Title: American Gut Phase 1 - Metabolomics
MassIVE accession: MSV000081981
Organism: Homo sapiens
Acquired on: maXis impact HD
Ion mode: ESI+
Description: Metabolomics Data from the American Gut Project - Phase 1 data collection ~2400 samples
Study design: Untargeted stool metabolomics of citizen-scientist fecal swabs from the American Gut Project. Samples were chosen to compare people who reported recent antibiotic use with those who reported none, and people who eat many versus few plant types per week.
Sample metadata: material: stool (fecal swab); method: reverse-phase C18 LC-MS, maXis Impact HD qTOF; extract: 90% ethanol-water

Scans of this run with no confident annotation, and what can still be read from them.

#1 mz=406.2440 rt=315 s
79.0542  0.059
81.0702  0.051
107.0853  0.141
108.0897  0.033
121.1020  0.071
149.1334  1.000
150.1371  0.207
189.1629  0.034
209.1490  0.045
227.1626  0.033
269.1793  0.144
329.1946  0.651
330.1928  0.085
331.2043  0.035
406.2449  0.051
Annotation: Ion formula probably C19H36NO8+. A better scan would help confirm this.

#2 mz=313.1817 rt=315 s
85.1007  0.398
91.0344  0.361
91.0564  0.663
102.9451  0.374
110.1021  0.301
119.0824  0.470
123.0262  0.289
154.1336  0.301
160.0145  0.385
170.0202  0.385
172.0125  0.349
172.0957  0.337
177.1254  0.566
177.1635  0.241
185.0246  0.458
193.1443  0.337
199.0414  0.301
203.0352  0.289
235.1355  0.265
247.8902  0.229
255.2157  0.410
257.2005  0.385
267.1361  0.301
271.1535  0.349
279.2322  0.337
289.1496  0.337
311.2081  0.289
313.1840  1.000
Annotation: Ion formula probably C17H29O3S+. A better scan would help confirm this. Some main peaks are unassigned, so the spectrum may be mixed.

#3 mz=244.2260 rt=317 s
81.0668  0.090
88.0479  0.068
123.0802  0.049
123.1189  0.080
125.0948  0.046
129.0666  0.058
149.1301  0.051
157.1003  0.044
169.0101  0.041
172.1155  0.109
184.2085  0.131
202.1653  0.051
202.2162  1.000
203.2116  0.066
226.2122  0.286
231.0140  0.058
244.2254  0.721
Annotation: C14H30NO2+; most likely C14H29NO2 as [M+H]+. No structure assigned.
Possible structures for C14H29NO2 [M+H]+ (probability): N-(12-hydroxydodecyl)acetamide, CC(=O)NCCCCCCCCCCCCO: 0.35; N-[(11R)-11-hydroxydodecyl]acetamide, CC(=O)NCCCCCCCCCCC(C)O: 0.05; other: 0.60
Peaks: 244.2254 = C14H30NO2+ (precursor); 202.2162 = C12H28NO+ loss of C2H2O; 125.0948 = C8H13O+; 123.0802 = C8H11O+
